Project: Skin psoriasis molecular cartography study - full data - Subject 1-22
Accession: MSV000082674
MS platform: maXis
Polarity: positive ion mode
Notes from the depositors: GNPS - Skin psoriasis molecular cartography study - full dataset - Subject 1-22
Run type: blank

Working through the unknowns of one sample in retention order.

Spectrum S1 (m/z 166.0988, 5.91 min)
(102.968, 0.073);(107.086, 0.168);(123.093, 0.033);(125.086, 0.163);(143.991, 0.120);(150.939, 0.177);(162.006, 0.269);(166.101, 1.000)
Precursor loses HNCO to 123.093. Fragments with one fitting formula: 123.093 C7H11N2+, 107.086 C8H11+.

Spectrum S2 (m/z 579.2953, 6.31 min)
(155.082, 0.116);(271.061, 0.088) "C15H11O5+";(301.139, 1.000) "C16H22NaO4+";(302.141, 0.271);(319.143, 0.065);(342.164, 0.087);(365.065, 0.049) "C18H14NaO7+";(418.036, 0.049);(439.198, 0.058);(460.905, 0.065);(515.989, 0.047);(576.370, 0.051)
Best ion formula, uncertain: C32H44NaO8+. A better scan would help confirm this.

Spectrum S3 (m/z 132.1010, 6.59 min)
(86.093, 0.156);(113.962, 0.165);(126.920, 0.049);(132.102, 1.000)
Best ion formula, uncertain: C6H14NO2+.

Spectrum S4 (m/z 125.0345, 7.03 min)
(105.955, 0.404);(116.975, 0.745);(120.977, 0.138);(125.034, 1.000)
Likely formula C5H4N2O2 ([M+H]+, ion C5H5N2O2+).

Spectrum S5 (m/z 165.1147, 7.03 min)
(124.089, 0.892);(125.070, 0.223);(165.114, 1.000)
Best ion formula, uncertain: C8H13N4+. A better scan would help confirm this.

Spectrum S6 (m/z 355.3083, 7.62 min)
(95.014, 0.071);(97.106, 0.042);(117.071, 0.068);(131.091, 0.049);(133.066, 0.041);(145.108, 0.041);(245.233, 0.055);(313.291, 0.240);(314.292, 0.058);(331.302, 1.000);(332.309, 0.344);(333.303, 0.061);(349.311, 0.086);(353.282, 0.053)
Fragments with one fitting formula: 117.071 C9H9+, 95.014 C5H3O2+.

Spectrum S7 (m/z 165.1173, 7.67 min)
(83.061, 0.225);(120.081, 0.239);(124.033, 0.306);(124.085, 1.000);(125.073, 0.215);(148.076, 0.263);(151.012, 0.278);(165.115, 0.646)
No annotation.

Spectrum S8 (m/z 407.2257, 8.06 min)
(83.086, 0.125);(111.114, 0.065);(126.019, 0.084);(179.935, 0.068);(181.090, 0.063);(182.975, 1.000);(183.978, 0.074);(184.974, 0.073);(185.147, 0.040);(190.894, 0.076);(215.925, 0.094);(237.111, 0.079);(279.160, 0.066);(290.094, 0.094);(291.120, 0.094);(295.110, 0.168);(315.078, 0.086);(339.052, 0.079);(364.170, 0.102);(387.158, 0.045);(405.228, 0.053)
Best ion formula, uncertain: C20H39O4S2+. A better scan would help confirm this.

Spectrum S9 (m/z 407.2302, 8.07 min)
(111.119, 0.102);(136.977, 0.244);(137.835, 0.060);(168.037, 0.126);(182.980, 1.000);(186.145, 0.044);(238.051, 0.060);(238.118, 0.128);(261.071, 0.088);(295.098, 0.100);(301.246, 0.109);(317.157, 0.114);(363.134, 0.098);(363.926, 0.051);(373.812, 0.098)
Best ion formula, uncertain: C20H39O4S2+. A better scan would help confirm this.

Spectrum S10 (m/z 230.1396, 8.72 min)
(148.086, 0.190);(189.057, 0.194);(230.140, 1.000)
Best ion formula, uncertain: C12H16N5+. This ion alone may not settle the call.

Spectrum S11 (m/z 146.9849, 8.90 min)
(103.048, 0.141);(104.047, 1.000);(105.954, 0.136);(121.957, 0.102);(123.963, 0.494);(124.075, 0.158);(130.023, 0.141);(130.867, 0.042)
Reads as inorganic or metal-containing ion. A better scan would help confirm this.

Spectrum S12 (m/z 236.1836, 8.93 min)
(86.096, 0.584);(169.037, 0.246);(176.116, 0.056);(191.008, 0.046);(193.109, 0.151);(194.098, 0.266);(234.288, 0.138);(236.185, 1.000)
Best ion formula, uncertain: C11H26NO4+. A better scan would help confirm this.

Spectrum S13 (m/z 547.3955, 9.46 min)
(176.131, 0.115);(178.167, 0.099);(190.897, 0.097);(193.014, 0.258) "C9H5O5+";(211.038, 0.066) "C13H7O3+";(212.033, 0.117) "C9H8O6+•";(213.094, 0.073);(233.033, 0.079);(263.156, 0.075);(305.139, 1.000) "C17H21O5+";(306.149, 0.229);(307.138, 0.055);(313.029, 0.070);(323.147, 0.386) "C17H23O6+";(324.154, 0.192);(339.186, 0.086);(379.015, 0.088);(437.273, 0.062);(471.318, 0.046);(545.248, 0.079)
Likely formula C33H54O6 ([M+H]+, ion C33H55O6+). Class: Benzene and substituted derivatives. A better scan would help confirm this.
Chance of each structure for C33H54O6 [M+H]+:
  Tris(2-ethylhexyl)trimellitate, CCCCC(CC)COC(=O)c1ccc(C(=O)OCC(CC)CCCC)c(C(=O)OCC(CC)CCCC)c1: 27%
  trioctyl benzene-1,2,4-tricarboxylate, CCCCCCCCOC(=O)c1ccc(C(=O)OCCCCCCCC)c(C(=O)OCCCCCCCC)c1: 12%
  tris(6-methylheptyl) benzene-1,2,4-tricarboxylate, CC(C)CCCCCOC(=O)c1ccc(C(=O)OCCCCCC(C)C)c(C(=O)OCCCCCC(C)C)c1: 11%
  something else: 50%

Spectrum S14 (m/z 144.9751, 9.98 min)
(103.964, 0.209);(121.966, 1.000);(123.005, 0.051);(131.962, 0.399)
Reads as inorganic or metal-containing ion.
